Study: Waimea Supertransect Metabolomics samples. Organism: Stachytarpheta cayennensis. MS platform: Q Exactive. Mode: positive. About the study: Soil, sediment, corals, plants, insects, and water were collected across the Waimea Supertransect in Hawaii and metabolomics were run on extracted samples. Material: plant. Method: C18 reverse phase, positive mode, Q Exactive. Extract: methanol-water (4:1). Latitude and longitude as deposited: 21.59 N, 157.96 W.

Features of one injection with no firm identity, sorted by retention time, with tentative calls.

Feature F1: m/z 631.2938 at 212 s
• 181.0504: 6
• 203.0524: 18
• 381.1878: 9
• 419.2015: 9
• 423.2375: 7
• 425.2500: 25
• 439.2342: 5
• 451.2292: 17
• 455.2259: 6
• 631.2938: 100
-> No formula scored well. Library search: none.

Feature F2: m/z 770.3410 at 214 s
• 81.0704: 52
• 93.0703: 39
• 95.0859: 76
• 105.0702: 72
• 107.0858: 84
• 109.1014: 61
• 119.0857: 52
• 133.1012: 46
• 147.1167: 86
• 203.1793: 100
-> Small ions: 147.1167 C11H15+, 109.1014 C8H13+, 107.0858 C8H11+, 105.0702 C8H9+, 95.0859 C7H11+. No formula scored well. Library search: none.

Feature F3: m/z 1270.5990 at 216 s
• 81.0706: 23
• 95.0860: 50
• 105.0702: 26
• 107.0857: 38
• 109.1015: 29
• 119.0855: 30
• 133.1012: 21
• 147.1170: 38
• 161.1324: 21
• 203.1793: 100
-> Small ions: 147.1170 C11H15+, 119.0855 C9H11+, 109.1015 C8H13+, 107.0857 C8H11+, 95.0860 C7H11+. No formula scored well. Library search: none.

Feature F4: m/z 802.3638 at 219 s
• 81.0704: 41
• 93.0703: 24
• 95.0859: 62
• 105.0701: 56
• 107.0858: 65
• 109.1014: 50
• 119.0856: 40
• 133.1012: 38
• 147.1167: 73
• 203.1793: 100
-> Small ions: 147.1167 C11H15+, 109.1014 C8H13+, 107.0858 C8H11+, 105.0701 C8H9+, 95.0859 C7H11+. No formula scored well. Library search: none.

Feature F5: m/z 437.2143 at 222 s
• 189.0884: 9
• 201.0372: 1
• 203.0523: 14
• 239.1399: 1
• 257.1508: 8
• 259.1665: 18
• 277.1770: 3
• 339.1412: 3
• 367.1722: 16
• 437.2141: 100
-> Losses from the precursor: C6H12O6 to 257.1508. Main product ions: 367.1722 C17H28NaO7+, 259.1665 C15H24NaO2+, 203.0523 C6H12NaO6+, 189.0884 C10H14NaO2+. Ion formula probably C21H34NaO8+.
Ranked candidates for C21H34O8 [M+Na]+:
- CC12CCC(O)C(O1)C1CCC(C(C)(C)OC3OC(CO)C(O)C(O)C3O)C=C12, p=0.14
- 11,12-Dihydroxy-1(10)-spirovetiven-2-one 11-glucoside, CC1=CC(=O)CC(C)C12CCC(C(C)(CO)OC1OC(CO)C(O)C(O)C1O)C2, p=0.09
- CC(=O)C(C)=C1CCC(C(C)=O)C(OC2OC(CO)C(O)C(O)C2O)CCC1C, p=0.03
- none of these, p=0.74

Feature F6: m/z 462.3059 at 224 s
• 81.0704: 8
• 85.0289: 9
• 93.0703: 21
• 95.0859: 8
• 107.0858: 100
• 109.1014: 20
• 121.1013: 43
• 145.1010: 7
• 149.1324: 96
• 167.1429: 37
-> C23H44NO8+; most likely C23H40O8 as [M+NH4]+. No structure assigned.

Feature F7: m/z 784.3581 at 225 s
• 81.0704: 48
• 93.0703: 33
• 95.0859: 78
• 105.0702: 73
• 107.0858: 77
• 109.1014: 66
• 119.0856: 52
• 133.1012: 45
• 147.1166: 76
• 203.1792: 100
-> Small ions: 147.1166 C11H15+, 109.1014 C8H13+, 107.0858 C8H11+, 105.0702 C8H9+, 95.0859 C7H11+. No formula scored well. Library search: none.

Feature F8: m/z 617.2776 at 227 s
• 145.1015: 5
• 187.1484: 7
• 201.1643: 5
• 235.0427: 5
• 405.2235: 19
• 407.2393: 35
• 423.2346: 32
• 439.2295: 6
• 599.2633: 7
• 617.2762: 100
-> Main product ions: 439.2295 C21H36NaO8+, 423.2346 C21H36NaO7+, 187.1484 C14H19+. C27H46NaO14+; most likely C27H46O14 as [M+Na]+. No structure assigned.

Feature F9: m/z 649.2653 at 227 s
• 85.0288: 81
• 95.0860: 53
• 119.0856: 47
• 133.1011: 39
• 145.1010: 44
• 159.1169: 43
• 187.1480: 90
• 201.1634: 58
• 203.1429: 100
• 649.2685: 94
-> Ion formula probably C27H46NaO16+. A better scan would help confirm this.

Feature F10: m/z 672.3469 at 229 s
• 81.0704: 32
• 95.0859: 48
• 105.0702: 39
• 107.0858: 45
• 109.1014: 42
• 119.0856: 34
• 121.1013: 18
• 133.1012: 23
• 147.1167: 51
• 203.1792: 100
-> Small ions: 147.1167 C11H15+, 109.1014 C8H13+, 107.0858 C8H11+, 105.0702 C8H9+, 95.0859 C7H11+. No formula scored well. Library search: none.

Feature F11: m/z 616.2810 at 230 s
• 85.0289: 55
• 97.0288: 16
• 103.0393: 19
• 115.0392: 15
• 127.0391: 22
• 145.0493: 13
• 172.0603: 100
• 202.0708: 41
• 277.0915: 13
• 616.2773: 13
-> Small ions: 172.0603 C7H10NO4+, 127.0391 C6H7O3+, 103.0393 C4H7O3+, 97.0288 C5H5O2+, 85.0289 C4H5O2+. No formula scored well. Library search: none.

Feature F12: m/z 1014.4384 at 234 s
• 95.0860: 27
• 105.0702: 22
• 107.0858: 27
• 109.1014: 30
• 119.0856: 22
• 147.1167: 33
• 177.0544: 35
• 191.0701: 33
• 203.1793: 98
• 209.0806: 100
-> Small ions: 147.1167 C11H15+, 109.1014 C8H13+, 107.0858 C8H11+, 105.0702 C8H9+, 95.0860 C7H11+. No formula scored well. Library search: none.

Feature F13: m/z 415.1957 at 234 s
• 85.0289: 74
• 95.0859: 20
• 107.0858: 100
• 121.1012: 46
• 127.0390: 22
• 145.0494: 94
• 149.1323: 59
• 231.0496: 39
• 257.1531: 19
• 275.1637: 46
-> C20H31O9+; most likely C20H30O9 as [M+H]+. No structure assigned.

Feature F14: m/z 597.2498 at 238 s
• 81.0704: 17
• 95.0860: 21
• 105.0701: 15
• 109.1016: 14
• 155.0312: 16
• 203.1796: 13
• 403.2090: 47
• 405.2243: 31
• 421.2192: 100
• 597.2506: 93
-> Losses from the precursor: C6H8O6 to 421.2192. C27H42NaO13+; most likely C27H42O13 as [M+Na]+. No structure assigned. This ion alone may not settle the call.

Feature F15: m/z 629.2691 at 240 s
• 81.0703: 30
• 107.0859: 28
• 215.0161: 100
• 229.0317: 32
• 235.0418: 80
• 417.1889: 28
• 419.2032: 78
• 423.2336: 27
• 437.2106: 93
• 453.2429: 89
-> Small ions: 107.0859 C8H11+, 81.0703 C6H9+. No formula scored well. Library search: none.

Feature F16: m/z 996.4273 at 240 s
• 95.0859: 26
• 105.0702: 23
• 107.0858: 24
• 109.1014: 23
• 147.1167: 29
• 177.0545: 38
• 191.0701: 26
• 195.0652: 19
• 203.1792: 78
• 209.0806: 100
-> Small ions: 147.1167 C11H15+, 109.1014 C8H13+, 107.0858 C8H11+, 105.0702 C8H9+, 95.0859 C7H11+. No formula scored well. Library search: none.

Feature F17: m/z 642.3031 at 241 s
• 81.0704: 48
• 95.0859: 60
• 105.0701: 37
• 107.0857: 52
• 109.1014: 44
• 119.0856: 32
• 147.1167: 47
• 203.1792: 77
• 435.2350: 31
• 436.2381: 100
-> Small ions: 147.1167 C11H15+, 109.1014 C8H13+, 107.0857 C8H11+, 95.0859 C7H11+, 81.0704 C6H9+. No formula scored well. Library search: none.

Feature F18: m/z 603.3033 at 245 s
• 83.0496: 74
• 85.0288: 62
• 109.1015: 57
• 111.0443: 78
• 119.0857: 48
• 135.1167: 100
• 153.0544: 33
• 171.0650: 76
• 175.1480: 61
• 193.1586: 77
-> Small ions: 135.1167 C10H15+, 111.0443 C6H7O2+, 109.1015 C8H13+, 85.0288 C4H5O2+, 83.0496 C5H7O+. No formula scored well. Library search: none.

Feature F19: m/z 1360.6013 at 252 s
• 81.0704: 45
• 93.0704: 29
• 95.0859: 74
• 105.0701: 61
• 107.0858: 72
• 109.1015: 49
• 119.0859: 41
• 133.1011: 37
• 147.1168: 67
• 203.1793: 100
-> Small ions: 147.1168 C11H15+, 109.1015 C8H13+, 107.0858 C8H11+, 105.0701 C8H9+, 95.0859 C7H11+. No formula scored well. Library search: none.

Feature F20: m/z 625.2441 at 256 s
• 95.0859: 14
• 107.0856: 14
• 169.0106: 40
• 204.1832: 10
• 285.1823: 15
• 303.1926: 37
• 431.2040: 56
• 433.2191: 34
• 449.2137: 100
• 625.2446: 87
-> Losses from the precursor: C6H8O6 to 449.2137. Small ions: 107.0856 C8H11+, 95.0859 C7H11+. No formula scored well. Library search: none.

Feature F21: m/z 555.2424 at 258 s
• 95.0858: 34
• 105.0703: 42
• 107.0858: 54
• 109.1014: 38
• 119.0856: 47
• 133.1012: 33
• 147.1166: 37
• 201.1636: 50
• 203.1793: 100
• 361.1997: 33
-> Ranked ion formulas (unconfirmed): C27H39O12+, score 0.66. If right, neutral C27H38O12, [M+H]+. Assuming C27H39O12+: main product ions: 203.1793 C15H23+, 201.1636 C15H21+, 119.0856 C9H11+, 109.1014 C8H13+, 107.0858 C8H11+, 105.0703 C8H9+. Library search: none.

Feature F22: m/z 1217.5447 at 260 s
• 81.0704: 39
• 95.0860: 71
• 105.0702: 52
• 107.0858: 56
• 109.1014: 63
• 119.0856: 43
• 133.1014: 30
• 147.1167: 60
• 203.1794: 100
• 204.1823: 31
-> Small ions: 147.1167 C11H15+, 109.1014 C8H13+, 107.0858 C8H11+, 105.0702 C8H9+, 95.0860 C7H11+. No formula scored well. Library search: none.

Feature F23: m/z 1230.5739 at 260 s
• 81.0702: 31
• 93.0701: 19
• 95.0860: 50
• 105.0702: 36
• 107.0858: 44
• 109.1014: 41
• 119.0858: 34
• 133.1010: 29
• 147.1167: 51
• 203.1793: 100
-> Small ions: 147.1167 C11H15+, 109.1014 C8H13+, 107.0858 C8H11+, 105.0702 C8H9+, 95.0860 C7H11+. No formula scored well. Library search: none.

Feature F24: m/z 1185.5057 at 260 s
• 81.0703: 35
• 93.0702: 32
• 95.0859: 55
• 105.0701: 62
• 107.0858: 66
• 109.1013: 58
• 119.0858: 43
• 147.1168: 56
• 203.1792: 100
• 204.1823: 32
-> Small ions: 147.1168 C11H15+, 109.1013 C8H13+, 107.0858 C8H11+, 105.0701 C8H9+, 95.0859 C7H11+. No formula scored well. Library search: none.

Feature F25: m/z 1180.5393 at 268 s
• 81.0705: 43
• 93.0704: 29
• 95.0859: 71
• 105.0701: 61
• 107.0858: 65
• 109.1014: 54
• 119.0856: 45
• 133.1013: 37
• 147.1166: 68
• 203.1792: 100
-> Small ions: 147.1166 C11H15+, 109.1014 C8H13+, 107.0858 C8H11+, 105.0701 C8H9+, 95.0859 C7H11+. No formula scored well. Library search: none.

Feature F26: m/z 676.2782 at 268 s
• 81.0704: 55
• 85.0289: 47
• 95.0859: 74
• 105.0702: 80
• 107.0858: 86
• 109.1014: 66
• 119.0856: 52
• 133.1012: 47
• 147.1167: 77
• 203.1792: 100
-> Main product ions: 203.1792 C15H23+, 107.0858 C8H11+, 105.0702 C8H9+. C30H46NO16+; most likely C30H42O16 as [M+NH4]+. No structure assigned.

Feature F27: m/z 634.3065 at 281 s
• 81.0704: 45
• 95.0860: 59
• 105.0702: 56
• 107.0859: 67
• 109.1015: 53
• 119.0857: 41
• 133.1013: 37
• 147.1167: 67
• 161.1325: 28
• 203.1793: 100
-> Assigned ions: 203.1793 C15H23+, 147.1167 C11H15+, 107.0859 C8H11+. Ion formula probably C29H48NO14+.

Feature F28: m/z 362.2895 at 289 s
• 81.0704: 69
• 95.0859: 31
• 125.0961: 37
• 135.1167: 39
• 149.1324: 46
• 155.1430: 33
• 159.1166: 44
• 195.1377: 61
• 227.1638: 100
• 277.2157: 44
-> Main product ions: 277.2157 C18H29O2+, 195.1377 C12H19O2+, 149.1324 C11H17+, 81.0704 C6H9+. Composition C19H40NO5+; not identified further. Likely class: Fatty Acyls.

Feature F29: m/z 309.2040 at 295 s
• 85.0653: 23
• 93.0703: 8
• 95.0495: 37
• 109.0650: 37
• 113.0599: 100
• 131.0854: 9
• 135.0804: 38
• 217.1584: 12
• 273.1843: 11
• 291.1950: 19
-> Losses from the precursor: H2O to 291.1950, 2 H2O to 273.1843. Small ions: 135.0804 C9H11O+, 113.0599 C6H9O2+, 109.0650 C7H9O+, 95.0495 C6H7O+, 85.0653 C5H9O+. No formula scored well. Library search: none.

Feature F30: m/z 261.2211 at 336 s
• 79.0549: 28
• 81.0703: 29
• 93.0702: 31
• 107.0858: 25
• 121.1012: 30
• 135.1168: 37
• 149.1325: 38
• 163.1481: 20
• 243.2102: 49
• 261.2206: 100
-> Losses from the precursor: H2O to 243.2102. Tentatively the lipid FA 18:3 (C18H30O2, [M+H-H2O]+).
